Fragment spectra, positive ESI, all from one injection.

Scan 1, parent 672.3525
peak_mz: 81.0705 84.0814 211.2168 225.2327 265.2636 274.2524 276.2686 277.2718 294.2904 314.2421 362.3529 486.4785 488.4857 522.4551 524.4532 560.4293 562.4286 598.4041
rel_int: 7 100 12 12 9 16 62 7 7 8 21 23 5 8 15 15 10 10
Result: Fragments with one fitting formula: 84.0814 C5H10N+, 81.0705 C6H9+. No confident formula. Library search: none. It comes off at 8.7 min.

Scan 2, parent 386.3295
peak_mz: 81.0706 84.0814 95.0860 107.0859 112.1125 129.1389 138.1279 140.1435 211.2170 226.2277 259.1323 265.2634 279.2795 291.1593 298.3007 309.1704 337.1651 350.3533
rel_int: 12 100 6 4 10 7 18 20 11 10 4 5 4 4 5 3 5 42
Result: Mass differences fit HCl to 350.3533. Fragments with one fitting formula: 140.1435 C9H18N+, 138.1279 C9H16N+, 129.1389 C7H17N2+, 112.1125 C7H14N+, 95.0860 C7H11+, 84.0814 C5H10N+, 81.0706 C6H9+. No confident formula. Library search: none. It comes off at 8.7 min.

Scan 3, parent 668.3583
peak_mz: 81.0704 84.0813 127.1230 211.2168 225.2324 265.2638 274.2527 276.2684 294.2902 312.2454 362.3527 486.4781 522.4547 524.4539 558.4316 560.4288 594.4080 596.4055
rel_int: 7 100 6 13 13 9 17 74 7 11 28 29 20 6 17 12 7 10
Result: Fragments with one fitting formula: 127.1230 C7H15N2+, 84.0813 C5H10N+, 81.0704 C6H9+. No confident formula. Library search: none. It comes off at 8.8 min.

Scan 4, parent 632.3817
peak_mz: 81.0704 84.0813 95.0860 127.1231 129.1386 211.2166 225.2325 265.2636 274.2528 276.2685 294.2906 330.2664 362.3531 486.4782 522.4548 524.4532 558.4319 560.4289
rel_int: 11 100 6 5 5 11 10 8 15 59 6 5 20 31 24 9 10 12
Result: Fragments with one fitting formula: 129.1386 C7H17N2+, 127.1231 C7H15N2+, 95.0860 C7H11+, 84.0813 C5H10N+, 81.0704 C6H9+. No confident formula. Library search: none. It comes off at 8.8 min.

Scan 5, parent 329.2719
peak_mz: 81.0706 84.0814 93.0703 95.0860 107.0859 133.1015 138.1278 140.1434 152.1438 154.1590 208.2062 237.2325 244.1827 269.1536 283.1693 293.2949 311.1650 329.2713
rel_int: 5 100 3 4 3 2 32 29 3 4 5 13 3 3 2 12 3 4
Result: Fragments with one fitting formula: 140.1434 C9H18N+, 138.1278 C9H16N+, 84.0814 C5H10N+, 81.0706 C6H9+. No confident formula. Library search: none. It comes off at 9.0 min.

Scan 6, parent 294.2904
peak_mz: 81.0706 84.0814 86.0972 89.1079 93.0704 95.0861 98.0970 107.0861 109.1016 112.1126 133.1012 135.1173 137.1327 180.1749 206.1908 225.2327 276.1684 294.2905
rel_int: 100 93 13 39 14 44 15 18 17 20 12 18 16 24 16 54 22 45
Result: Fragments with one fitting formula: 137.1327 C10H17+, 135.1173 C10H15+, 112.1126 C7H14N+, 109.1016 C8H13+, 107.0861 C8H11+, 98.0970 C6H12N+, 95.0861 C7H11+, 93.0704 C7H9+, 89.1079 C4H13N2+, 86.0972 C5H12N+, 84.0814 C5H10N+, 81.0706 C6H9+. Candidate ion formulas, none certain: C18H36N3+ (95% of fragment height). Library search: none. It comes off at 9.3 min.

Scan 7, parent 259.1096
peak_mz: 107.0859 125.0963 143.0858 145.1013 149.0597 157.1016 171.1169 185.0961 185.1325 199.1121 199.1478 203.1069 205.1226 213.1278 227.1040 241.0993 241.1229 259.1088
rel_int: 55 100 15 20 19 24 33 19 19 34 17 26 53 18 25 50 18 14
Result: Mass differences fit H2O to 241.0993. Fragments with one fitting formula: 171.1169 C13H15+, 157.1016 C12H13+, 145.1013 C11H13+, 143.0858 C11H11+, 125.0963 C8H13O+, 107.0859 C8H11+. Candidate ion formulas, none certain: C14H20KO2+ (79% of fragment height). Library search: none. It comes off at 9.4 min.

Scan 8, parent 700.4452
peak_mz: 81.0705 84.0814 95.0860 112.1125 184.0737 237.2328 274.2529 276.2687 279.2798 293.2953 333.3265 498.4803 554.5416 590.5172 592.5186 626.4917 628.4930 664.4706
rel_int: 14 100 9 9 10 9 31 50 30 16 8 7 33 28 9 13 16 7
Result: Fragments with one fitting formula: 112.1125 C7H14N+, 95.0860 C7H11+, 84.0814 C5H10N+, 81.0705 C6H9+. No confident formula. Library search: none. It comes off at 9.5 min.

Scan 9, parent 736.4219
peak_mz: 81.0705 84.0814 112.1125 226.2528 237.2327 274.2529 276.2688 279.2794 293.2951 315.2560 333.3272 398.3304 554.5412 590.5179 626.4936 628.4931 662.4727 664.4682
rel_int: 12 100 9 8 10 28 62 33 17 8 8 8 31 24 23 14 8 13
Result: Fragments with one fitting formula: 112.1125 C7H14N+, 84.0814 C5H10N+, 81.0705 C6H9+. No confident formula. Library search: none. It comes off at 9.6 min.

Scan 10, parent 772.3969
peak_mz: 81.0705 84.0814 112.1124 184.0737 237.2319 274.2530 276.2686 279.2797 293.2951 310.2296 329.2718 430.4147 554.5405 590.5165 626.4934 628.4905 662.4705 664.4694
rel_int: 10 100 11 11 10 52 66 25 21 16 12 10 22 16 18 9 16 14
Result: Fragments with one fitting formula: 112.1124 C7H14N+, 84.0814 C5H10N+, 81.0705 C6H9+. No confident formula. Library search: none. It comes off at 9.8 min.

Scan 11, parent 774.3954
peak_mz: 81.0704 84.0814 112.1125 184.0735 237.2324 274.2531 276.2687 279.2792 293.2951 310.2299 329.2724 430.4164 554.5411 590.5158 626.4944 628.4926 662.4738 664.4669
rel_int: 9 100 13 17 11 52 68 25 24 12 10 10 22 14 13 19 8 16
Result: Fragments with one fitting formula: 112.1125 C7H14N+, 84.0814 C5H10N+, 81.0704 C6H9+. No confident formula. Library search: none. It comes off at 9.9 min.

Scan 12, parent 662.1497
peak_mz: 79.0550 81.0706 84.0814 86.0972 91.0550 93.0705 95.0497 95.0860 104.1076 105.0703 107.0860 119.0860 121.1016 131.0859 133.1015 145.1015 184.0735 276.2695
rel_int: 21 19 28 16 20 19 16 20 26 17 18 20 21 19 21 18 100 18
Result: Candidate ion formulas, none certain: C33H28NO14+ (95% of fragment height). If C33H28NO14+: fragment formulas: 145.1015 C11H13+, 133.1015 C10H13+, 131.0859 C10H11+, 121.1016 C9H13+, 119.0860 C9H11+, 107.0860 C8H11+, 105.0703 C8H9+, 95.0860 C7H11+, 95.0497 C6H7O+, 93.0705 C7H9+, 91.0550 C7H7+, 81.0706 C6H9+, 79.0550 C6H7+. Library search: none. It comes off at 10.0 min.

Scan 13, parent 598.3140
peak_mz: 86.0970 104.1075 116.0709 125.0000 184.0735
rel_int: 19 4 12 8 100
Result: Candidate ion formulas, none certain: C30H49NO9P+ (91% of fragment height). The first would be C30H48NO9P as [M+H]+. If C30H49NO9P+: main product ions: 184.0735 C5H15NO4P+, 125.0000 C2H6O4P+, 116.0709 C5H10NO2+, 86.0970 C5H12N+. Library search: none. It comes off at 10.1 min.

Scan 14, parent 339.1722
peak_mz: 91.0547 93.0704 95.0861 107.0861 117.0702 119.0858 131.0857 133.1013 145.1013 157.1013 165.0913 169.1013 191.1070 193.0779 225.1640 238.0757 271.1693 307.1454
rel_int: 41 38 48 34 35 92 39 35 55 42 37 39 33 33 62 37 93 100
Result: Fragments with one fitting formula: 169.1013 C13H13+, 157.1013 C12H13+, 145.1013 C11H13+, 133.1013 C10H13+, 131.0857 C10H11+, 119.0858 C9H11+, 117.0702 C9H9+, 107.0861 C8H11+, 95.0861 C7H11+, 93.0704 C7H9+, 91.0547 C7H7+. No confident formula. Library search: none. It comes off at 10.4 min.

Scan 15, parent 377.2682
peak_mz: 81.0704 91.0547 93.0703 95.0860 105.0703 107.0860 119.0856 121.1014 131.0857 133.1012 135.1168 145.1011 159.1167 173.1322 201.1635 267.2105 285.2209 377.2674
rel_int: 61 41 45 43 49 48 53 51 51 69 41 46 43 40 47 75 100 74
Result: Fragments with one fitting formula: 159.1167 C12H15+, 145.1011 C11H13+, 135.1168 C10H15+, 133.1012 C10H13+, 131.0857 C10H11+, 121.1014 C9H13+, 119.0856 C9H11+, 107.0860 C8H11+, 105.0703 C8H9+, 95.0860 C7H11+, 93.0703 C7H9+, 91.0547 C7H7+, 81.0704 C6H9+. No confident formula. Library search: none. It comes off at 10.7 min.

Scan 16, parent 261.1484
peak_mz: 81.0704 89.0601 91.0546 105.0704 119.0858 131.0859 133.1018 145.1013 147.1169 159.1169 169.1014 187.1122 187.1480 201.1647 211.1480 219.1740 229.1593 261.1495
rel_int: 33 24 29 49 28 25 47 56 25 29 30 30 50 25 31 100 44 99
ion: [C6H9+] - [C7H7+] [C8H9+] [C9H11+] [C10H11+] [C10H13+] [C11H13+] [C11H15+] [C12H15+] [C13H13+ (loss of C3H8O3)] [C13H15O+ (loss of C3H6O2)] [C14H19+ (loss of C2H2O3)] - - - - [precursor]
Result: The ion is C16H21O3+. Possibly formed in the source. It comes off at 10.7 min.

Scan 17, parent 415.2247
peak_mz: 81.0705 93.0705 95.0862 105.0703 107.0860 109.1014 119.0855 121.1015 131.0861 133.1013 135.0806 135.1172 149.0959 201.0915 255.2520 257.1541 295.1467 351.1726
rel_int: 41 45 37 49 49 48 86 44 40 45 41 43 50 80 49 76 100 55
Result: Candidate ion formulas, none certain: C21H36O6P+ (89% of fragment height). The first would be C21H35O6P as [M+H]+. If C21H36O6P+: fragment formulas: 351.1726 C19H28O4P+, 295.1467 C16H24O3P+, 201.0915 C13H13O2+, 149.0959 C10H13O+, 135.1172 C10H15+, 135.0806 C9H11O+, 133.1013 C10H13+, 131.0861 C10H11+, 121.1015 C9H13+, 119.0855 C9H11+, 109.1014 C8H13+, 107.0860 C8H11+, 105.0703 C8H9+, 95.0862 C7H11+, 93.0705 C7H9+, 81.0705 C6H9+. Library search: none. It comes off at 11.0 min.

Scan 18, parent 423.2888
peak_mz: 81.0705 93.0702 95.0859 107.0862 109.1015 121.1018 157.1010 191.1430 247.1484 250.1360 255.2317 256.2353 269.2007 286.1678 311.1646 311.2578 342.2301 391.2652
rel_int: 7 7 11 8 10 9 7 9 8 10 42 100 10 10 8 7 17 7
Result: Ion formula probably C28H39O3+. It comes off at 11.0 min.

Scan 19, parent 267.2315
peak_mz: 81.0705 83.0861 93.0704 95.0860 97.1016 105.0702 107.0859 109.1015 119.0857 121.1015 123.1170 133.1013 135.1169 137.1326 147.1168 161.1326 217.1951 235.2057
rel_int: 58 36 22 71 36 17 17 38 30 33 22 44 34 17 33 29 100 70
ion: [C6H9+] [C6H11+] [C7H9+] [C7H11+] [C7H13+] [C8H9+] [C8H11+] [C8H13+] [C9H11+] [C9H13+] [C9H15+] [C10H13+] [C10H15+] [C10H17+] - - [C16H25+ (loss of CH6O2)] [C16H27O+ (loss of CH4O)]
Result: The ion is C17H31O2+. It comes off at 11.3 min.

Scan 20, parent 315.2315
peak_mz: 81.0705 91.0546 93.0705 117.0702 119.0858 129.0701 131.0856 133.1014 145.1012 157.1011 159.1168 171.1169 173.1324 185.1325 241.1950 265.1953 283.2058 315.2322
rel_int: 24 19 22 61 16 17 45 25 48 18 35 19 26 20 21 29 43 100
ion: [C6H9+] [C7H7+] [C7H9+] [C9H9+] [C9H11+] [C10H9+] [C10H11+] [C10H13+] [C11H13+] [C12H13+] [C12H15+] [C13H15+] [C13H17+] [C14H17+] [C18H25+ (loss of C3H6O2)] [C20H25+ (loss of CH6O2)] [C20H27O+ (loss of CH4O)] [precursor]
Result: Tentatively the lipid FA 20:5;O methyl ester (C21H32O3, [M+H-H2O]+). It comes off at 11.3 min.

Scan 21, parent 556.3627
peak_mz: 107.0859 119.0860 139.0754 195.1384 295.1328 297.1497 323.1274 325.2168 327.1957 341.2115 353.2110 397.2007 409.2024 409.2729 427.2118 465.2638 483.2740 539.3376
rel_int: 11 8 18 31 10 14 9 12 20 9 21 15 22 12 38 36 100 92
ion: [C8H11+] [C9H11+] [C8H11O2+] [C12H19O2+] [C19H19O3+] [C19H21O3+] - [C22H29O2+] [C21H27O3+] [C22H29O3+] [C23H29O3+] [C24H29O5+] - - [C25H31O6+] - [C29H39O6+ (loss of C4H11N)] [C33H47O6+ (loss of NH3)]
Result: Ion formula probably C33H50NO6+. It comes off at 11.4 min.

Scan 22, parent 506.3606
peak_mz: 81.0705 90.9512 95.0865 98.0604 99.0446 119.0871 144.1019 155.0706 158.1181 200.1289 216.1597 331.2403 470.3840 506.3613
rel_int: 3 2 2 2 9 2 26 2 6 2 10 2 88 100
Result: Fragments with one fitting formula: 158.1181 C8H16NO2+, 99.0446 C5H7O2+. No confident formula. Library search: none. It comes off at 11.8 min.

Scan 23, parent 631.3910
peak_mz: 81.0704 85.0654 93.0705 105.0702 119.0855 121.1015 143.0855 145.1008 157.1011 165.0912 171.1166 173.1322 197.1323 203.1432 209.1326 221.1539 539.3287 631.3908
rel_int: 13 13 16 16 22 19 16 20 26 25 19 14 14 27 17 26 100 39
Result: Fragments with one fitting formula: 157.1011 C12H13+, 143.0855 C11H11+, 121.1015 C9H13+, 119.0855 C9H11+, 105.0702 C8H9+, 93.0705 C7H9+, 85.0654 C5H9O+, 81.0704 C6H9+. No confident formula. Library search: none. It comes off at 12.1 min.

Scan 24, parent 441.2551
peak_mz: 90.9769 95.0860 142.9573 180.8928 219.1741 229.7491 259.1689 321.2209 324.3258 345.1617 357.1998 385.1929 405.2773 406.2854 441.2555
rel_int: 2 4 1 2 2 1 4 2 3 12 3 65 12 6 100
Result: Mass differences fit C4H8 to 385.1929. Fragments with one fitting formula: 95.0860 C7H11+. No confident formula. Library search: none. It comes off at 12.6 min.

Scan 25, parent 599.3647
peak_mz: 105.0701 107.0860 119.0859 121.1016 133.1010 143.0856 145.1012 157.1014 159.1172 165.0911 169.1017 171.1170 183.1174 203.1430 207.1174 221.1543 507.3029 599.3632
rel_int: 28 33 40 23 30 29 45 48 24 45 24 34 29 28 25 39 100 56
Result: Fragments with one fitting formula: 171.1170 C13H15+, 169.1017 C13H13+, 159.1172 C12H15+, 157.1014 C12H13+, 145.1012 C11H13+, 143.0856 C11H11+, 133.1010 C10H13+, 121.1016 C9H13+, 119.0859 C9H11+, 107.0860 C8H11+, 105.0701 C8H9+. Candidate ion formulas, none certain: C29H51N4O9+ (100% of fragment height). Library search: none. It comes off at 12.9 min.

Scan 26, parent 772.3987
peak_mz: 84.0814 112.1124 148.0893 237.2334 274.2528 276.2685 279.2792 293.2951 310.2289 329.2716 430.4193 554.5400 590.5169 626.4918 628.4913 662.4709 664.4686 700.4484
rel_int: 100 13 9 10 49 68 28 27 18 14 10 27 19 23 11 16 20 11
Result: Fragments with one fitting formula: 112.1124 C7H14N+, 84.0814 C5H10N+. No confident formula. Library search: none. It comes off at 13.1 min.

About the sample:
Source given for the study: environmental samples
Mass spectrometer: Q Exactive
Preparation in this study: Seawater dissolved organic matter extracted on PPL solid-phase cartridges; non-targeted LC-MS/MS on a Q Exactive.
Extract: PPL solid-phase extraction
Material: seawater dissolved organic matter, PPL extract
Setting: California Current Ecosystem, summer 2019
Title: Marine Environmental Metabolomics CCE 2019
